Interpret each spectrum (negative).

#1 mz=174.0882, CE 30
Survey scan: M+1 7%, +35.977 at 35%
{{44.9981, 3%}, {61.9882, 3%}, {131.0823, 100%} = C5H11N2O2-, {132.0862, 2%}, {146.9609, 14%}, {174.0890, 3%} = C6H12N3O3- (precursor)}
Annotation?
Tentatively Citrulline, NC(=O)NCCCC(N)C(=O)O (C6H13N3O3, [M-H]-). Class: Carboxylic acids and derivatives. Estimated probability 0.52. It comes off at 0.8 min.
Ranked candidates for C6H13N3O3 [M-H]-: Citrulline, NC(=O)NCCCC(N)C(=O)O: 0.52; other: 0.48

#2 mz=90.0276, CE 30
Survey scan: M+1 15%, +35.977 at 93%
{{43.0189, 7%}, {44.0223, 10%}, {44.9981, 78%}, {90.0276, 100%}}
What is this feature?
Composition C3H5O3-; not identified further. The selected precursor is its M+1 isotope peak. Estimated probability 0.98. It comes off at 0.8 min.

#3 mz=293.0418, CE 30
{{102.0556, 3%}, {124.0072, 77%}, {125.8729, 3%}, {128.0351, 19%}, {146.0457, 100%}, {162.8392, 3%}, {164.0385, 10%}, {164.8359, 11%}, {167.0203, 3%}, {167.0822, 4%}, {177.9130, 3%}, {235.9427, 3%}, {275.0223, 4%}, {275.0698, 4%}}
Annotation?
No annotation. It comes off at 0.8 min.

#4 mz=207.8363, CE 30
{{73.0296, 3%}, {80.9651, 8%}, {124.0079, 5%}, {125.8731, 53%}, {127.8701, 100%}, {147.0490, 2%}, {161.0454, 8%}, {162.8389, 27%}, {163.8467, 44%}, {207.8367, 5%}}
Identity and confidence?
Reads as inorganic or metal-containing ion. Estimated probability 0.80. It comes off at 0.8 min.

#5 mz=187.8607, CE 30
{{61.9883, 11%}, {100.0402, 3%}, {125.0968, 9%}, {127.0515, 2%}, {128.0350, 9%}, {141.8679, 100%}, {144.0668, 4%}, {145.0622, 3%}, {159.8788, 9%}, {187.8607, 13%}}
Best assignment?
Reads as inorganic or metal-containing ion. Estimated probability 0.80. It comes off at 0.8 min.

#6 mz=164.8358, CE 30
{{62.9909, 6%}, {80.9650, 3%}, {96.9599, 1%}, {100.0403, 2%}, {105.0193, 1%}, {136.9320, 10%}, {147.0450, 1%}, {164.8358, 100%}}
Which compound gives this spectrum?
Not annotated. It comes off at 0.7 min.

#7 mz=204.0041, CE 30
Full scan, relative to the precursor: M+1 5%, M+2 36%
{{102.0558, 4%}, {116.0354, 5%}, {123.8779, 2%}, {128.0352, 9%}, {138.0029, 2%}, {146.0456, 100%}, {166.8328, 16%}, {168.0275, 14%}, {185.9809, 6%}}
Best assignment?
Mass differences fit HCl to 168.0275. It comes off at 0.7 min.

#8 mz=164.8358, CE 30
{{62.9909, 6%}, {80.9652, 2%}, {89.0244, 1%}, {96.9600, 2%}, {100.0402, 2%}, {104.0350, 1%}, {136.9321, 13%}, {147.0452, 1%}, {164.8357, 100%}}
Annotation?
Unknown. It comes off at 0.8 min.

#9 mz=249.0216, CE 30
{{124.0071, 100%} = C2H6NO3S-, {167.0208, 9%}, {213.9026, 7%}}
What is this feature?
Tentative composition C4H13N2O6S2-. Estimated probability 0.89. It comes off at 0.8 min.

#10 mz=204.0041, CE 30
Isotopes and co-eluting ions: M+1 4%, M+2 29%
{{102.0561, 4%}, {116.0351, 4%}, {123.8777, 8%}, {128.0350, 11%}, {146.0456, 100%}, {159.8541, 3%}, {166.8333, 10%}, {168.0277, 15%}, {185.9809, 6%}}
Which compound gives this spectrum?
Mass differences fit HCl to 168.0277. It comes off at 0.8 min.

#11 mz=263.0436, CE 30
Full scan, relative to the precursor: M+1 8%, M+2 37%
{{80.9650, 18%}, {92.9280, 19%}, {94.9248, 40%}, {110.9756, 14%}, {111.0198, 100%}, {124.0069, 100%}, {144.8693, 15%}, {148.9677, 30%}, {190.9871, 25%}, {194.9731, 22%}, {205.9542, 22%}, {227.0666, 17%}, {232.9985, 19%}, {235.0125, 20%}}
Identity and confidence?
Tentative composition C9H12ClN2O5-. It comes off at 0.8 min.

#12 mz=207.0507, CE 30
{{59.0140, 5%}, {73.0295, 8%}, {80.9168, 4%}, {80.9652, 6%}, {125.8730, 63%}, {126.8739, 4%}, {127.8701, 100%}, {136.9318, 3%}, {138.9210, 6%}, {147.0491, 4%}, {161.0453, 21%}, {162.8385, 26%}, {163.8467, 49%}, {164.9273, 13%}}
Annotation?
Tentative composition C7H11O7-. Some main peaks are unassigned, so the spectrum may be mixed. The spectrum may be mixed. It comes off at 0.8 min.

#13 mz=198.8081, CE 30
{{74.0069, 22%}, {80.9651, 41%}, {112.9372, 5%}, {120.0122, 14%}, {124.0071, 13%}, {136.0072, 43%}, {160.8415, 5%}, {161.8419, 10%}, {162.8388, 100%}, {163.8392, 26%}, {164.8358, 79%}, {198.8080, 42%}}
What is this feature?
Reads as inorganic or metal-containing ion. Estimated probability 0.80. It comes off at 0.7 min.

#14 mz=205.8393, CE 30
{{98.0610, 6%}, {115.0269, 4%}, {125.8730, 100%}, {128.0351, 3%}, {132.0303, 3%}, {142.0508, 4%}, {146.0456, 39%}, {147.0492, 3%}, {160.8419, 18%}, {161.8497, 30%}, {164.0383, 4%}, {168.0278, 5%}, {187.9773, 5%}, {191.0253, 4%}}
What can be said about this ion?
Reads as inorganic or metal-containing ion. Estimated probability 0.80. It comes off at 0.7 min.

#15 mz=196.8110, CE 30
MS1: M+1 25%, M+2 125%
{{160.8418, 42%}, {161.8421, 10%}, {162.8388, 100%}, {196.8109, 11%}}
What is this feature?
Reads as inorganic or metal-containing ion. Estimated probability 0.80. It comes off at 0.8 min.

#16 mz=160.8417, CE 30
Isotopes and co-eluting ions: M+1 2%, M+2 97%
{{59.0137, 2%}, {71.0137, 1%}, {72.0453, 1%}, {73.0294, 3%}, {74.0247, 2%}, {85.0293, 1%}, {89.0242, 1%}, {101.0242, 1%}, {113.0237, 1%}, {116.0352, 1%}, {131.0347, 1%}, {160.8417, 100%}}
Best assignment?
No annotation. It comes off at 0.8 min.

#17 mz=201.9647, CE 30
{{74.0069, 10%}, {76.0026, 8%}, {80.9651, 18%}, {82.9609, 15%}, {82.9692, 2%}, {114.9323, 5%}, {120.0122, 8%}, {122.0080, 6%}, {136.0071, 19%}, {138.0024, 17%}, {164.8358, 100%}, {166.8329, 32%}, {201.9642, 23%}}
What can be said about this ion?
Tentative composition C3H5FNO4S2-. The spectrum may be mixed. It comes off at 0.8 min.

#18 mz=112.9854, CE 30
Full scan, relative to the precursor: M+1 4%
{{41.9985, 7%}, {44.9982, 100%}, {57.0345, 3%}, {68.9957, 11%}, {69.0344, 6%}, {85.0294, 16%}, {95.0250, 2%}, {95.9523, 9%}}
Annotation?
Likely formula C2HF3O2 ([M-H]-, ion C2F3O2-). Some main peaks are unassigned, so the spectrum may be mixed. It comes off at 0.8 min.

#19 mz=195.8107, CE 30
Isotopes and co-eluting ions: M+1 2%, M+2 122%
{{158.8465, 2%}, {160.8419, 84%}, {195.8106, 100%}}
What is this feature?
Reads as inorganic or metal-containing ion. Estimated probability 0.80. It comes off at 0.8 min.

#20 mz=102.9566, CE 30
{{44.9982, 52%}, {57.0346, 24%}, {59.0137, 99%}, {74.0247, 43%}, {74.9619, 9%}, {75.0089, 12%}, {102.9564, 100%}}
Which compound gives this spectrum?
Not annotated. It comes off at 0.8 min.

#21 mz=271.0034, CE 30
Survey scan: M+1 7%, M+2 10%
{{94.9249, 2%}, {124.0071, 100%} = C2H6NO3S-}
Which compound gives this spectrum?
Tentative composition C4H12N2NaO6S2-. This ion alone may not settle the call. Estimated probability 0.87. It comes off at 0.7 min.

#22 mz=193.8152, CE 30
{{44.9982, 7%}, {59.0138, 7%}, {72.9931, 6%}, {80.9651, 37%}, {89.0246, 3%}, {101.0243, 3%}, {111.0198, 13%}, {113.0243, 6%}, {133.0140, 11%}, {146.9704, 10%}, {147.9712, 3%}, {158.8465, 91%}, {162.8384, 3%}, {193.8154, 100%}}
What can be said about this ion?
No annotation. It comes off at 0.8 min.

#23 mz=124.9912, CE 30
{{41.9983, 1%}, {79.9572, 7%}, {80.9567, 1%}, {80.9650, 1%} = HO3S-, {81.9532, 2%}, {94.9807, 7%} = CH3O3S-, {106.9807, 2%} = C2H3O3S-, {122.9753, 1%}, {124.9913, 100%} = C2H5O4S- (precursor)}
What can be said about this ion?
Likely Isethionic acid, O=S(=O)(O)CCO (C2H6O4S, [M-H]-). Class: Organic sulfonic acids and derivatives. Estimated probability 0.86. It comes off at 0.7 min.
Ranked candidates for C2H6O4S [M-H]-: Isethionic acid, O=S(=O)(O)CCO: 0.86; other: 0.14

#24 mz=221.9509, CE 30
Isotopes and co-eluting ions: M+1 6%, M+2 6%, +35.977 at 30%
{{96.9599, 17%} = HO4S-, {112.0015, 4%} = C2H3NNaO3-, {124.0076, 3%}, {133.9229, 5%}, {134.9190, 100%} = NaO3S2-, {146.0457, 5%}, {154.0120, 3%}, {154.0616, 3%}, {157.9889, 10%} = C3H5NNaO3S-, {164.0387, 6%}, {175.9971, 3%}, {176.8371, 4%}, {177.9355, 3%}, {221.9492, 41%} = C3H5NNaO5S2- (precursor)}
Annotation?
Likely Cysteine-S-sulfate, NC(CSS(=O)(=O)O)C(=O)O (C3H7NO5S2, [M+Na-2H]-). Class: Carboxylic acids and derivatives. This ion alone may not settle the call. Estimated probability 0.86. It comes off at 0.8 min.

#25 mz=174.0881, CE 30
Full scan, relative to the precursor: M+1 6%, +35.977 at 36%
{{88.0402, 2%}, {131.0824, 100%} = C5H11N2O2-, {174.0877, 2%} = C6H12N3O3- (precursor)}
What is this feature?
Likely Citrulline, NC(=O)NCCCC(N)C(=O)O (C6H13N3O3, [M-H]-). Class: Carboxylic acids and derivatives. Estimated probability 0.75. It comes off at 0.7 min.
Ranked candidates for C6H13N3O3 [M-H]-: Citrulline, NC(=O)NCCCC(N)C(=O)O: 0.75; other: 0.25

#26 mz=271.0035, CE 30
{{124.0071, 100%} = C2H6NO3S-, {125.8734, 2%}, {142.8760, 4%}, {271.0046, 2%} = C4H12N2NaO6S2- (precursor)}
Best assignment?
Tentative composition C4H12N2NaO6S2-. This ion alone may not settle the call. Estimated probability 0.86. It comes off at 0.8 min.

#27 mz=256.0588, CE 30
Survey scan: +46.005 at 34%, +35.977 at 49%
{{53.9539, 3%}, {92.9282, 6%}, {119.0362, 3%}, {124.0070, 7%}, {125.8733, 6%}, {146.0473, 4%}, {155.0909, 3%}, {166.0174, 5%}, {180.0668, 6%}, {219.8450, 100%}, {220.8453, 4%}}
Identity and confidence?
Composition C8H15ClNO6-; not identified further. This scan alone may not settle the call. Some main peaks are unassigned, so the spectrum may be mixed. It comes off at 0.8 min.

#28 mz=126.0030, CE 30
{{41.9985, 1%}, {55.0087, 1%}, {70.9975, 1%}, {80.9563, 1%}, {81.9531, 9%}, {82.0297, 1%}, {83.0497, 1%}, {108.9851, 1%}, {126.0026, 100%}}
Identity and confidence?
Reads as inorganic or metal-containing ion. Estimated probability 0.80. It comes off at 0.8 min.

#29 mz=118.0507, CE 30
{{59.0138, 7%} = C2H3O2-, {72.0088, 2%}, {74.0246, 100%} = C2H4NO2-, {118.0508, 55%} = C4H8NO3- (precursor)}
Identity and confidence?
Tentatively threonine, CC(O)C(N)C(=O)O (C4H9NO3, [M-H]-). Class: Carboxylic acids and derivatives. Estimated probability 0.70. It comes off at 0.8 min.
Ranked candidates for C4H9NO3 [M-H]-: threonine, CC(O)C(N)C(=O)O: 0.70; other: 0.30

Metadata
Sample origin: Mus musculus
MS platform: Thermo Orbitrap Exploris 120
Study design: Young mice were gavaged with sodium fluoride at low or high dose or with saline for 8 weeks to test how fluoride affects the intestinal barrier and gut microbiota. Ileal contents were profiled by untargeted metabolomics to link metabolite changes to barrier and cytoskeleton effects.
Preparation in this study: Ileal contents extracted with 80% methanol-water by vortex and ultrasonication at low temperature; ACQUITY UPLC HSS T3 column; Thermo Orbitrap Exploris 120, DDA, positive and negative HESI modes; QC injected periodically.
Material: ileal contents
Strain: C57BL/6J
Extract: 80% methanol-water
Dose: 12 mg/kg
Time: 8 weeks
Treatment: sodium fluoride (gavage)
Data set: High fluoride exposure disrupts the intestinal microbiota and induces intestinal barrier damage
